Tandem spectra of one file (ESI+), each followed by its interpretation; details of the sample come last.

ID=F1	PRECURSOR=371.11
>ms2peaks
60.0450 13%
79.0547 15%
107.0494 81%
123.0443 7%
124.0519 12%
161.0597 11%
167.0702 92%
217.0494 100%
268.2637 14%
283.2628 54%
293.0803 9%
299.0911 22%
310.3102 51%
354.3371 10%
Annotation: By mass alone: 123.0443 C7H7O2+, 107.0494 C7H7O+, 79.0547 C6H7+, 60.0450 C2H6NO+. RT 364 s.

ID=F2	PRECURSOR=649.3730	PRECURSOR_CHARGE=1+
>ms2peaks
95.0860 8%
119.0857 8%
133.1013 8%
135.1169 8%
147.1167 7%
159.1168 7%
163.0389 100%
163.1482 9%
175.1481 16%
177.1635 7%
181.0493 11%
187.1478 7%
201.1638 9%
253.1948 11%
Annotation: By mass alone: 163.1482 C12H19+, 159.1168 C12H15+, 147.1167 C11H15+, 135.1169 C10H15+, 133.1013 C10H13+, 119.0857 C9H11+, 95.0860 C7H11+. RT 364 s.

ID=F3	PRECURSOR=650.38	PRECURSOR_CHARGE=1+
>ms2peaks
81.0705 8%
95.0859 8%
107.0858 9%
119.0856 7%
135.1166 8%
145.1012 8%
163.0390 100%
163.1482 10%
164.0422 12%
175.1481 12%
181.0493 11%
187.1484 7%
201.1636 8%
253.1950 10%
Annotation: Ion formula probably C39H53O8+. The selected precursor is its M+1 isotope peak. Estimated probability 0.66. RT 365 s.

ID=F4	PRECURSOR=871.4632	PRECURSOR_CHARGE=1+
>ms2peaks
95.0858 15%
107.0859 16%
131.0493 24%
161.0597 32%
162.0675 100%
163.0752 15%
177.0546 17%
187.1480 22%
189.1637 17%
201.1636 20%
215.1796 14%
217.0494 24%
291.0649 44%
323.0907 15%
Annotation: By mass alone: 107.0859 C8H11+, 95.0858 C7H11+. RT 366 s.

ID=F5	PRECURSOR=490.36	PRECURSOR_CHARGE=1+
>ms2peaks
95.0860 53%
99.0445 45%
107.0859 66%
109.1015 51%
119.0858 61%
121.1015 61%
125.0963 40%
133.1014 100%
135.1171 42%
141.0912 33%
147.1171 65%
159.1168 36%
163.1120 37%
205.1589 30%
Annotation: Ion formula C30H49O5+; adduct and structure open. The selected precursor is its M+1 isotope peak. Estimated probability 0.96. RT 368 s.

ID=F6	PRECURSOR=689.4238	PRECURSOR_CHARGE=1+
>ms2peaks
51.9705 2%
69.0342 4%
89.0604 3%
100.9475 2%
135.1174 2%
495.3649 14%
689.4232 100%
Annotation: By mass alone: 135.1174 C10H15+, 89.0604 C4H9O2+. RT 371 s.

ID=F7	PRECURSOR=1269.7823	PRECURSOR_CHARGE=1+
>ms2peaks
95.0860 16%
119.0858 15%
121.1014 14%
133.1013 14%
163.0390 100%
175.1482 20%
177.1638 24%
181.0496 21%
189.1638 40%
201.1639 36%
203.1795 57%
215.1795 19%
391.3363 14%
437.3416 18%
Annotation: By mass alone: 133.1013 C10H13+, 119.0858 C9H11+, 95.0860 C7H11+. RT 372 s.

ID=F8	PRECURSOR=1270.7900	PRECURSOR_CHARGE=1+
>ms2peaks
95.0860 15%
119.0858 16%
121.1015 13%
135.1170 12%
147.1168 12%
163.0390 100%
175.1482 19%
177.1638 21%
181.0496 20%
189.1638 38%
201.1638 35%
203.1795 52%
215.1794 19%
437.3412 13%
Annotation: By mass alone: 147.1168 C11H15+, 135.1170 C10H15+, 119.0858 C9H11+, 95.0860 C7H11+. RT 372 s.

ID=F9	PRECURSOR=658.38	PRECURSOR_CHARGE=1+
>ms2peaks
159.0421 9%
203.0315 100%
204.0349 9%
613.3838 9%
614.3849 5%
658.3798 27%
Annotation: Ion C39H54NaO7+, likely [M+Na]+ of C39H54O7; structure open. Class: Prenol lipids. The selected precursor is its M+1 isotope peak. Estimated probability 0.92. RT 375 s.

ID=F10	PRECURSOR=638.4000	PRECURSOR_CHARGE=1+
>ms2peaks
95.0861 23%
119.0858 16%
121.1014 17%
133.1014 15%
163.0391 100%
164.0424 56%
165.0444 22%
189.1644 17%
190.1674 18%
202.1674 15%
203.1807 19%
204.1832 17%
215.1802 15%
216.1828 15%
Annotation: By mass alone: 133.1014 C10H13+, 119.0858 C9H11+, 95.0861 C7H11+. RT 377 s.

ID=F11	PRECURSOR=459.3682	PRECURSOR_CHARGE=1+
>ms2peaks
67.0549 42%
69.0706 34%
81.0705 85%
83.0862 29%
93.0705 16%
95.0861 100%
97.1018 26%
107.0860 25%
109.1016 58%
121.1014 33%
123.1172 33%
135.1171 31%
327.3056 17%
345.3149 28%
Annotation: By mass alone: 135.1171 C10H15+, 123.1172 C9H15+, 109.1016 C8H13+, 107.0860 C8H11+, 97.1018 C7H13+, 95.0861 C7H11+, 93.0705 C7H9+, 83.0862 C6H11+, 81.0705 C6H9+, 67.0549 C5H7+. RT 377 s.

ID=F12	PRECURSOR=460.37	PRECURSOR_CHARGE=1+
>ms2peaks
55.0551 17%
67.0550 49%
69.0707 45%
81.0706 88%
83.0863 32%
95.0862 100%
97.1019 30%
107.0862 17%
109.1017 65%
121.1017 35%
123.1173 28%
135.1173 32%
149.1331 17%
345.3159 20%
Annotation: By mass alone: 149.1331 C11H17+, 135.1173 C10H15+, 123.1173 C9H15+, 109.1017 C8H13+, 107.0862 C8H11+, 97.1019 C7H13+, 95.0862 C7H11+, 83.0863 C6H11+. RT 378 s.

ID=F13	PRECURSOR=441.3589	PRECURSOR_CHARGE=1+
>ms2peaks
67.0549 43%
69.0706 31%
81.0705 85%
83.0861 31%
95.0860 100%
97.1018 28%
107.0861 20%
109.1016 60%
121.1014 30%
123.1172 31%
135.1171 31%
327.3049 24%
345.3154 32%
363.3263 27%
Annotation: By mass alone: 135.1171 C10H15+, 123.1172 C9H15+, 109.1016 C8H13+, 107.0861 C8H11+, 97.1018 C7H13+, 95.0860 C7H11+, 83.0861 C6H11+, 81.0705 C6H9+, 67.0549 C5H7+. RT 378 s.

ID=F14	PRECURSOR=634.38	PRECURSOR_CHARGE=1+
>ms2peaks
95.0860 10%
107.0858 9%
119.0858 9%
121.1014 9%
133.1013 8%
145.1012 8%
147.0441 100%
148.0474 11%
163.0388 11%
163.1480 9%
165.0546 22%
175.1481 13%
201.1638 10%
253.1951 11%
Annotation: Ion formula probably C39H53O7+. The selected precursor is its M+1 isotope peak. Estimated probability 0.80. RT 385 s.

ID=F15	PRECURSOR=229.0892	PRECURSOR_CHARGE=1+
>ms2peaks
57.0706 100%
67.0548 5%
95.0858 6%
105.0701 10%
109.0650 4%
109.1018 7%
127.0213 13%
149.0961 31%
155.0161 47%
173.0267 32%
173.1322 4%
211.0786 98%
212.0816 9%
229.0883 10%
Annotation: By mass alone: 149.0961 C10H13O+, 109.1018 C8H13+, 105.0701 C8H9+, 95.0858 C7H11+. RT 386 s.

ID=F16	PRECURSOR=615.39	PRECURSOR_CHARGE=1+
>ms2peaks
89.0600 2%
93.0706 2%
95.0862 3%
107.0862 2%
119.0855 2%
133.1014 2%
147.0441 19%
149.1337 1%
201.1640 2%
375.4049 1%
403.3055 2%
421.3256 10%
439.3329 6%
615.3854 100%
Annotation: By mass alone: 133.1014 C10H13+, 119.0855 C9H11+, 107.0862 C8H11+, 95.0862 C7H11+, 93.0706 C7H9+, 89.0600 C4H9O2+. RT 389 s.

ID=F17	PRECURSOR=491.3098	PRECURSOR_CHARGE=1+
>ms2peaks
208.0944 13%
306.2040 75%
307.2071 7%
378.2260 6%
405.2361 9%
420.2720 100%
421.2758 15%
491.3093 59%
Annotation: Unknown. RT 390 s.

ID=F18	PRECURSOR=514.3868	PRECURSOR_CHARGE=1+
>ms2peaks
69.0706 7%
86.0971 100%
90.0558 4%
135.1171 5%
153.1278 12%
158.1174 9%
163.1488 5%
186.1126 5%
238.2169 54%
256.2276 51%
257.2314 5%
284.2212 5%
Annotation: By mass alone: 163.1488 C12H19+, 158.1174 C8H16NO2+, 153.1278 C10H17O+, 135.1171 C10H15+, 86.0971 C5H12N+. RT 391 s.

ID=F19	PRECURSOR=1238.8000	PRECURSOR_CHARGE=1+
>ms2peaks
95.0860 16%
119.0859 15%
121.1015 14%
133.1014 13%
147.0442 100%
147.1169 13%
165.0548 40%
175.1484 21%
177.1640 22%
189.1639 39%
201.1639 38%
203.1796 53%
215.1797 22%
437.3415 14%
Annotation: Ion formula probably C78H109O12+. The selected precursor is its M+1 isotope peak. Estimated probability 0.78. RT 392 s.

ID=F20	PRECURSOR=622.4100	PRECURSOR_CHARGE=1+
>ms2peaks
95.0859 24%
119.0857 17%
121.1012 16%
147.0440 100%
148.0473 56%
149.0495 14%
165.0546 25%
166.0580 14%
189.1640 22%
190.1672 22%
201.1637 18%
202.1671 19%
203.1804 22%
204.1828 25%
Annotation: By mass alone: 119.0857 C9H11+, 95.0859 C7H11+. RT 393 s.

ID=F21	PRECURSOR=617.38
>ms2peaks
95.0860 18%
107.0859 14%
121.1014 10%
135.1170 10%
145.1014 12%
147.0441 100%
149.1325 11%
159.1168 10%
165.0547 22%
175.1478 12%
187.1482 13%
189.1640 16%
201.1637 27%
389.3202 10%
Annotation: By mass alone: 159.1168 C12H15+, 149.1325 C11H17+, 145.1014 C11H13+, 135.1170 C10H15+, 107.0859 C8H11+, 95.0860 C7H11+. RT 394 s.

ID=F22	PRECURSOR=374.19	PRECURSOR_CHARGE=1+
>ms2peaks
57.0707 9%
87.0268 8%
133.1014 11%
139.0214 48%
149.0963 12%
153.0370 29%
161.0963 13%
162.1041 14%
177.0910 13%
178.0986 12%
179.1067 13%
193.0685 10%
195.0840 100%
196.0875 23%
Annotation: By mass alone: 149.0963 C10H13O+, 133.1014 C10H13+. RT 396 s.

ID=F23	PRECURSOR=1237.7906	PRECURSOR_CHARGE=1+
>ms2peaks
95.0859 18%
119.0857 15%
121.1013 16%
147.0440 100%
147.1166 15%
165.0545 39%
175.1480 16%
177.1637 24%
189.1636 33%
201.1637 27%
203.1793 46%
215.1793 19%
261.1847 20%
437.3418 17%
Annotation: By mass alone: 147.1166 C11H15+, 119.0857 C9H11+, 95.0859 C7H11+. RT 397 s.

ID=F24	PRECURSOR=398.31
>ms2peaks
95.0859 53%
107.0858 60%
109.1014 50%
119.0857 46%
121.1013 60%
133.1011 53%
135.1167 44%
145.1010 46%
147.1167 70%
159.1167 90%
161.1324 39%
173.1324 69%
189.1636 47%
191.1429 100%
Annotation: By mass alone: 173.1324 C13H17+, 161.1324 C12H17+, 159.1167 C12H15+, 147.1167 C11H15+, 145.1010 C11H13+, 135.1167 C10H15+, 133.1011 C10H13+, 119.0857 C9H11+, 109.1014 C8H13+, 107.0858 C8H11+, 95.0859 C7H11+. RT 400 s.

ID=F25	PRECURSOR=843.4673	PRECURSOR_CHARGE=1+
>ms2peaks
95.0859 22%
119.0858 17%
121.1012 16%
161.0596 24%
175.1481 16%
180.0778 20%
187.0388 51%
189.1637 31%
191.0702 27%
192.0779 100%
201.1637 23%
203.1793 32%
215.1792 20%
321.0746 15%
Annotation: By mass alone: 119.0858 C9H11+, 95.0859 C7H11+. RT 401 s.

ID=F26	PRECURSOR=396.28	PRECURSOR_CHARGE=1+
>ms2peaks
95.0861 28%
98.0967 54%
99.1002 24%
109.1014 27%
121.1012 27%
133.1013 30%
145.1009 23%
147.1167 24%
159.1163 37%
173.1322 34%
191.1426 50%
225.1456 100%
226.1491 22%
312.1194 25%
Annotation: By mass alone: 173.1322 C13H17+, 147.1167 C11H15+, 145.1009 C11H13+, 133.1013 C10H13+, 109.1014 C8H13+, 98.0967 C6H12N+, 95.0861 C7H11+. RT 401 s.

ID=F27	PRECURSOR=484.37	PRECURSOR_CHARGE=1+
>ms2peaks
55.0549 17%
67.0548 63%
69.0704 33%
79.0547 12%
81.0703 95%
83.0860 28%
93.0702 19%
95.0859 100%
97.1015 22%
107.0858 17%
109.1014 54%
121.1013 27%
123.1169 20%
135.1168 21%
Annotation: By mass alone: 135.1168 C10H15+, 123.1169 C9H15+, 109.1014 C8H13+, 107.0858 C8H11+, 97.1015 C7H13+, 95.0859 C7H11+, 93.0702 C7H9+, 83.0860 C6H11+, 81.0703 C6H9+, 79.0547 C6H7+, 69.0704 C5H9+, 67.0548 C5H7+, 55.0549 C4H7+. RT 402 s.

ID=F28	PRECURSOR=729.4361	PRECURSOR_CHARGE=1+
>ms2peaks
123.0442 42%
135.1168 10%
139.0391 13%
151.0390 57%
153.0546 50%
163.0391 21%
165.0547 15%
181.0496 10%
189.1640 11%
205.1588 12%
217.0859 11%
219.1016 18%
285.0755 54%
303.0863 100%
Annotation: By mass alone: 153.0546 C8H9O3+, 139.0391 C7H7O3+, 135.1168 C10H15+, 123.0442 C7H7O2+. RT 404 s.

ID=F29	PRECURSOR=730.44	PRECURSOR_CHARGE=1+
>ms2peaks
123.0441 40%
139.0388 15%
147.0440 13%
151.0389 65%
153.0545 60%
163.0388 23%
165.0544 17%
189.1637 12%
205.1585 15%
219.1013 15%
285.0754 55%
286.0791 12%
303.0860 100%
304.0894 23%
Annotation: By mass alone: 153.0545 C8H9O3+, 139.0388 C7H7O3+, 123.0441 C7H7O2+. RT 405 s.

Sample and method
Source: Euphorbiaceae
MS platform: Q-Exactive Plus
Preparation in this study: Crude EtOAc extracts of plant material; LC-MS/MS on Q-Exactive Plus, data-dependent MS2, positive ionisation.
This injection: method: Q-Exactive Plus, ddMS2, positive mode; material: plant crude extract; extract: ethyl acetate; setting: New Caledonia
Title: New Caledonian Euphorbiaceae part2
